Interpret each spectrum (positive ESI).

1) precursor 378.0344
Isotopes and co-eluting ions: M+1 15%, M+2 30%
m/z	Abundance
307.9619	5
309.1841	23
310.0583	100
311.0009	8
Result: Reads as inorganic or metal-containing ion. A better scan would help confirm this. RT 0.0 min. Collision energy 35.

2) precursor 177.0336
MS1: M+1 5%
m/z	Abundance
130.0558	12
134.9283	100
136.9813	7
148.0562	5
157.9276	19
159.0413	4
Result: Reads as inorganic or metal-containing ion. A better scan would help confirm this. RT 0.0 min. Collision energy 35.

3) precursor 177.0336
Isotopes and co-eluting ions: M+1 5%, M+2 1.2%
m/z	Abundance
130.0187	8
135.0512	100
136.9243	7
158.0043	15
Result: Reads as inorganic or metal-containing ion. A better scan would help confirm this. RT 0.1 min. Collision energy 35.

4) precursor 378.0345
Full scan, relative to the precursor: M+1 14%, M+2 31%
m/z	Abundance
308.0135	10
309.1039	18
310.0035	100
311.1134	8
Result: Reads as inorganic or metal-containing ion. A better scan would help confirm this. RT 0.1 min. Collision energy 35.

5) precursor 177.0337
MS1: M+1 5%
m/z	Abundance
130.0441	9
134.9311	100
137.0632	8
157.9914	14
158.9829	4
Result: Reads as inorganic or metal-containing ion. A better scan would help confirm this. RT 0.1 min. Collision energy 35.

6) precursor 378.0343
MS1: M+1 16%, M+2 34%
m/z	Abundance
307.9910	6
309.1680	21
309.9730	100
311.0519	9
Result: Reads as inorganic or metal-containing ion. A better scan would help confirm this. RT 0.1 min. Collision energy 35.

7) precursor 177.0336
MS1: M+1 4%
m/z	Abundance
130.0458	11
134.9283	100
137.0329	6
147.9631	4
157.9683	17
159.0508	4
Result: Reads as inorganic or metal-containing ion. A better scan would help confirm this. RT 0.1 min. Collision energy 35.

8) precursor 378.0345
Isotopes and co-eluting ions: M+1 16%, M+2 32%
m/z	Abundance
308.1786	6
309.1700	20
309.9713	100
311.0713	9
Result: Reads as inorganic or metal-containing ion. A better scan would help confirm this. RT 0.1 min. Collision energy 35.

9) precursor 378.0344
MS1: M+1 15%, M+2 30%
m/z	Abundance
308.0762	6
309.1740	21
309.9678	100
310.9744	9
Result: Reads as inorganic or metal-containing ion. RT 0.2 min. Collision energy 35.

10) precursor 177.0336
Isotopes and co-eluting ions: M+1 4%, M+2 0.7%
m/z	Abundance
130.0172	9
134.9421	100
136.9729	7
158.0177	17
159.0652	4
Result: Reads as inorganic or metal-containing ion. A better scan would help confirm this. RT 0.2 min. Collision energy 35.

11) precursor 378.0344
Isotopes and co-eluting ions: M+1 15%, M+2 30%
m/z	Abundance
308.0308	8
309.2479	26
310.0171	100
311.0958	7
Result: Reads as inorganic or metal-containing ion. A better scan would help confirm this. RT 0.2 min. Collision energy 35.

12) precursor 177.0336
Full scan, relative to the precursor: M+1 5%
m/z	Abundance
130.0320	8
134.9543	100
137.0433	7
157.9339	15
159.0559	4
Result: Reads as inorganic or metal-containing ion. A better scan would help confirm this. RT 0.2 min. Collision energy 35.

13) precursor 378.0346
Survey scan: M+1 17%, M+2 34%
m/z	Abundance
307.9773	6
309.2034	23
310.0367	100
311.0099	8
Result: Reads as inorganic or metal-containing ion. A better scan would help confirm this. RT 0.2 min. Collision energy 35.

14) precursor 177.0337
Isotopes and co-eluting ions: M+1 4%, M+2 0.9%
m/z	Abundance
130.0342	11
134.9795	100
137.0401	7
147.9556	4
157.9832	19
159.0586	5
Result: Reads as inorganic or metal-containing ion. RT 0.2 min. Collision energy 35.

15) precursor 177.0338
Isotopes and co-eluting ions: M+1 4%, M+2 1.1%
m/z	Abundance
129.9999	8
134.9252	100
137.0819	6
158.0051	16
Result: Reads as inorganic or metal-containing ion. A better scan would help confirm this. RT 0.3 min. Collision energy 35.

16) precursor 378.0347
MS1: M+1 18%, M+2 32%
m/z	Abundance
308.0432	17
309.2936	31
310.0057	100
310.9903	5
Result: Reads as inorganic or metal-containing ion. A better scan would help confirm this. RT 0.3 min. Collision energy 35.

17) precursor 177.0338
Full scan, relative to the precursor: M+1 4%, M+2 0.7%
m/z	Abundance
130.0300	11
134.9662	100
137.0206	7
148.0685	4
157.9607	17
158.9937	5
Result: Reads as inorganic or metal-containing ion. A better scan would help confirm this. RT 0.3 min. Collision energy 35.

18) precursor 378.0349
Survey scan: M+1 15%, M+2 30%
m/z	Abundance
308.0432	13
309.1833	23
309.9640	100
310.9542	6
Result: Reads as inorganic or metal-containing ion. A better scan would help confirm this. RT 0.3 min. Collision energy 35.

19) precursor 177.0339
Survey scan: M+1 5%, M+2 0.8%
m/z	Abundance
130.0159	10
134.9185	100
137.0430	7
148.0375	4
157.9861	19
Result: Reads as inorganic or metal-containing ion. A better scan would help confirm this. RT 0.3 min. Collision energy 35.

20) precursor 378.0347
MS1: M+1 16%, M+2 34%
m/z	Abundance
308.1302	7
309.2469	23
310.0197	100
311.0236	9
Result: Reads as inorganic or metal-containing ion. A better scan would help confirm this. RT 0.4 min. Collision energy 35.

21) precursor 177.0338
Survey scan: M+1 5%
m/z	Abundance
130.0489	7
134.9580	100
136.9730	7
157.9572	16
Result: Reads as inorganic or metal-containing ion. A better scan would help confirm this. RT 0.4 min. Collision energy 35.

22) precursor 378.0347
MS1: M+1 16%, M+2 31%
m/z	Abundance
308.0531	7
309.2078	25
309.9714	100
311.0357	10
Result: Reads as inorganic or metal-containing ion. A better scan would help confirm this. RT 0.4 min. Collision energy 35.

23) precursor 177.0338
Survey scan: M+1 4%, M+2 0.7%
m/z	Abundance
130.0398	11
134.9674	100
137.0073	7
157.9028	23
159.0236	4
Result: Reads as inorganic or metal-containing ion. A better scan would help confirm this. RT 0.4 min. Collision energy 35.

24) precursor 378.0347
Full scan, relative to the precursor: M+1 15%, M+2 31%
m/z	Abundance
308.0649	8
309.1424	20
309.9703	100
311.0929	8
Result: Reads as inorganic or metal-containing ion. A better scan would help confirm this. RT 0.4 min. Collision energy 35.

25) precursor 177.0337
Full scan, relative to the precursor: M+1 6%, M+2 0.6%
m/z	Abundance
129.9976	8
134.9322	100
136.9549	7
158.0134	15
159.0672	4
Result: Reads as inorganic or metal-containing ion. A better scan would help confirm this. RT 0.4 min. Collision energy 35.

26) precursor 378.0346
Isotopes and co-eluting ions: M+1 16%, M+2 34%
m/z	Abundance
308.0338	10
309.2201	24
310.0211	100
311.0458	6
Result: Reads as inorganic or metal-containing ion. A better scan would help confirm this. RT 0.5 min. Collision energy 35.

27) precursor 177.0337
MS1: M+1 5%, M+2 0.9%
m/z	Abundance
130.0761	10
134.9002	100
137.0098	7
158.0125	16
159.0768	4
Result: Reads as inorganic or metal-containing ion. A better scan would help confirm this. RT 0.5 min. Collision energy 35.

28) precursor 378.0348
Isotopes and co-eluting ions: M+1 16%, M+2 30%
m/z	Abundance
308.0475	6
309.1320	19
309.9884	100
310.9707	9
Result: Reads as inorganic or metal-containing ion. A better scan would help confirm this. RT 0.5 min. Collision energy 35.

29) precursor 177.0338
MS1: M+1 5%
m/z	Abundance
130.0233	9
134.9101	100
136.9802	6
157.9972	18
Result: Reads as inorganic or metal-containing ion. A better scan would help confirm this. RT 0.5 min. Collision energy 35.

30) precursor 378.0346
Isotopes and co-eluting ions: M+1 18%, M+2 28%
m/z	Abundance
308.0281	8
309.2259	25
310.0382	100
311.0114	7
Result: Reads as inorganic or metal-containing ion. A better scan would help confirm this. RT 0.5 min. Collision energy 35.

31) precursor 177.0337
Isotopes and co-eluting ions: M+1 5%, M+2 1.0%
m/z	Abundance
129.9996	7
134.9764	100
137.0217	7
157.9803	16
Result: Reads as inorganic or metal-containing ion. RT 0.5 min. Collision energy 35.

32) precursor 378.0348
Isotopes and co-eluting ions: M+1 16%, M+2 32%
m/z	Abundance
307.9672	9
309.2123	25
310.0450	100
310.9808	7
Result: Reads as inorganic or metal-containing ion. A better scan would help confirm this. RT 0.6 min. Collision energy 35.

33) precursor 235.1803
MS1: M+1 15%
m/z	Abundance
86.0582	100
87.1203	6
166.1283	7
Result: Ion formula probably C14H23N2O+. Some main peaks are unassigned, so the spectrum may be mixed. RT 0.6 min. Collision energy 35.

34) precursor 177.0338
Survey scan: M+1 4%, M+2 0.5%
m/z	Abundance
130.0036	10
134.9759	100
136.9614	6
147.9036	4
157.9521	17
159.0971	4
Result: Reads as inorganic or metal-containing ion. A better scan would help confirm this. RT 0.6 min. Collision energy 35.

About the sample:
Listed for the study as a whole: Jatropha curcas, blank sample
Mass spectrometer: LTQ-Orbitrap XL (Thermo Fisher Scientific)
Sample: dev stage: stage 1 (female flower-buds); organism: Jatropha curcas; isolate: KDRI2022_SE15_JC0001; tissue: fruit
Title: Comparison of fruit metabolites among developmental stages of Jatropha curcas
